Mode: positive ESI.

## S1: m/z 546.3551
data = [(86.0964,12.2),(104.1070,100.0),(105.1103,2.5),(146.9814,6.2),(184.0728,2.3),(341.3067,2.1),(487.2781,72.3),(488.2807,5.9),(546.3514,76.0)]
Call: Likely formula C26H54NO7P ([M+Na]+, ion C26H54NNaO7P+). Likely class: Glycerophospholipids. Confidence 0.97.
Assigned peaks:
  86.0964: C5H12N+
  104.1070: C5H14NO+
  146.9814: C2H5NaO4P+
  487.2781: C23H45NaO7P+ (loss of C3H9N)
  546.3514: C26H54NNaO7P+ precursor

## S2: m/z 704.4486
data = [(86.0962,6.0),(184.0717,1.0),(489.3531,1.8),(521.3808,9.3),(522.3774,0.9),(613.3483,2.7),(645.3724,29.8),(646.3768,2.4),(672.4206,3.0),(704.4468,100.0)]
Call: Neutral losses: CH4O to 672.4206, C3H9N to 645.3724. Fragments with one fitting formula: 86.0962 C5H12N+. No confident formula. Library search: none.

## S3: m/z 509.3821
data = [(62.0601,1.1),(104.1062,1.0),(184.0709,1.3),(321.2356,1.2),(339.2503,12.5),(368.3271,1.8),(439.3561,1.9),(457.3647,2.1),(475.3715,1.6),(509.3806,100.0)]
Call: Fragments with one fitting formula: 104.1062 C5H14NO+, 62.0601 C2H8NO+. No confident formula. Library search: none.

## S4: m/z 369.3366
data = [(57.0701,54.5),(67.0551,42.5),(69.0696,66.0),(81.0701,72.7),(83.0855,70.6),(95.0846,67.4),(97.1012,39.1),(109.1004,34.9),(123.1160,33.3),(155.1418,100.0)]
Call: Likely formula C23H44O3 ([M+H]+, ion C23H45O3+). Confidence 0.86.
Assigned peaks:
  57.0701: C4H9+
  69.0696: C5H9+
  81.0701: C6H9+
  83.0855: C6H11+
  95.0846: C7H11+
  97.1012: C7H13+
  109.1004: C8H13+
  123.1160: C9H15+
  155.1418: C10H19O+

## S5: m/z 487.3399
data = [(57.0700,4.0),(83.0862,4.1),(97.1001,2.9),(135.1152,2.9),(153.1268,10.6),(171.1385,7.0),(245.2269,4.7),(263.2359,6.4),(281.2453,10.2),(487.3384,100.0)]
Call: Fragments with one fitting formula: 57.0700 C4H9+. No confident formula. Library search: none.

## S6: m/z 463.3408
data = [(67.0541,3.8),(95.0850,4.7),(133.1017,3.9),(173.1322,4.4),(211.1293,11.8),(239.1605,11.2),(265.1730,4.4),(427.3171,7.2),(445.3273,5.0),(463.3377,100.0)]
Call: Neutral losses: 2 H2O to 427.3171. Fragments with one fitting formula: 173.1322 C13H17+, 95.0850 C7H11+, 67.0541 C5H7+. No confident formula. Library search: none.

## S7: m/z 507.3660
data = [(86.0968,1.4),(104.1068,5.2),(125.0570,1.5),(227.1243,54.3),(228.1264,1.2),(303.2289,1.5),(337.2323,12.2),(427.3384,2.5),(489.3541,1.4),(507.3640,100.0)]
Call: Best ion formula, uncertain: C28H52NaO6+. Confidence 0.53.
Assigned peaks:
  227.1243: C10H20NaO4+
  427.3384: C23H48NaO5+ (loss of C5H4O)
  507.3640: C28H52NaO6+ precursor

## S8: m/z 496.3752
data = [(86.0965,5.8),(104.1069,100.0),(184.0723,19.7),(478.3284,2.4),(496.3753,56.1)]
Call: Probably LPC O-17:0, C25H54NO6P, as [M+H]+. Confidence 0.80.
Assigned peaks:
  86.0965: C5H12N+
  104.1069: C5H14NO+
  184.0723: C5H15NO4P+
  496.3753: C25H55NO6P+ precursor

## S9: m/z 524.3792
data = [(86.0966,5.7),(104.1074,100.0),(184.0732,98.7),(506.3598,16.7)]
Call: Fragments with one fitting formula: 104.1074 C5H14NO+, 86.0966 C5H12N+. Tentative formulas, best first: C26H54NO9+ 0.69. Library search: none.

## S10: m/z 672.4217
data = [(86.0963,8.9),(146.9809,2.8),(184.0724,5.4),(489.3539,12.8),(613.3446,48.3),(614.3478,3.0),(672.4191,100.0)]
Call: Best ion formula, uncertain: C33H64NNaO9P+. Confidence 0.65.
Assigned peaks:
  86.0963: C5H12N+
  146.9809: C2H5NaO4P+
  613.3446: C30H55NaO9P+ (loss of C3H9N)
  672.4191: C33H64NNaO9P+ precursor

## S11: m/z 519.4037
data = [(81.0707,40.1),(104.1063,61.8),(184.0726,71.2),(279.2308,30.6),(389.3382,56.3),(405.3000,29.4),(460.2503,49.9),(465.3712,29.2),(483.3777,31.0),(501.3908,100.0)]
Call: Neutral losses: H2O to 501.3908, 3 H2O to 465.3712. Fragments with one fitting formula: 104.1063 C5H14NO+. No confident formula. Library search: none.

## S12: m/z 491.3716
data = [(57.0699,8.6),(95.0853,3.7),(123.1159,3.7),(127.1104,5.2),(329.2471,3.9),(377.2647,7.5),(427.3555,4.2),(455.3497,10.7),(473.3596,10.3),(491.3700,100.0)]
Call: Best ion formula, uncertain: C30H51O5+. Confidence 0.56.
Assigned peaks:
  57.0699: C4H9+
  95.0853: C7H11+
  123.1159: C9H15+
  329.2471: C22H33O2+
  427.3555: C29H47O2+ (loss of CH2O2 + H2O)
  455.3497: C30H47O3+ (loss of 2 H2O)
  473.3596: C30H49O4+ (loss of H2O)
  491.3700: C30H51O5+ precursor

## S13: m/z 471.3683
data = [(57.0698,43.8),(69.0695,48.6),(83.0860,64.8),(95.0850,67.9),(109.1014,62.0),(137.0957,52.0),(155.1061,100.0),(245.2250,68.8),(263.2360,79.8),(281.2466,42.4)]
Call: Best ion formula, uncertain: C27H51O6+. Confidence 0.69.
Assigned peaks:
  57.0698: C4H9+
  69.0695: C5H9+
  83.0860: C6H11+
  95.0850: C7H11+
  109.1014: C8H13+
  137.0957: C9H13O+
  155.1061: C9H15O2+
  245.2250: C18H29+
  263.2360: C18H31O+
  281.2466: C18H33O2+

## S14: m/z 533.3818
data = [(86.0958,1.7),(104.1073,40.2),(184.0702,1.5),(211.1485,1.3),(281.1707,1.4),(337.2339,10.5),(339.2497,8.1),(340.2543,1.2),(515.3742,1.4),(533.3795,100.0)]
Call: Fragments with one fitting formula: 104.1073 C5H14NO+. No confident formula. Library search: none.

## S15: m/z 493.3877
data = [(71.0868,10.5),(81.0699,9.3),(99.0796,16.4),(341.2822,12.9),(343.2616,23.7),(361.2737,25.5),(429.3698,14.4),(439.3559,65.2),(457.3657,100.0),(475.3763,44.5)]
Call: Likely formula C30H52O5 ([M+H]+, ion C30H53O5+). Likely class: Fatty Acyls. Confidence 0.81.
Assigned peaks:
  81.0699: C6H9+
  99.0796: C6H11O+
  361.2737: C23H37O3+
  429.3698: C29H49O2+ (loss of CH2O2 + H2O)
  439.3559: C30H47O2+ (loss of 3 H2O)
  457.3657: C30H49O3+ (loss of 2 H2O)
  475.3763: C30H51O4+ (loss of H2O)

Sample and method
Sample origin: Homo sapiens
MS platform: 6545 Q-TOF LC/MS
Study: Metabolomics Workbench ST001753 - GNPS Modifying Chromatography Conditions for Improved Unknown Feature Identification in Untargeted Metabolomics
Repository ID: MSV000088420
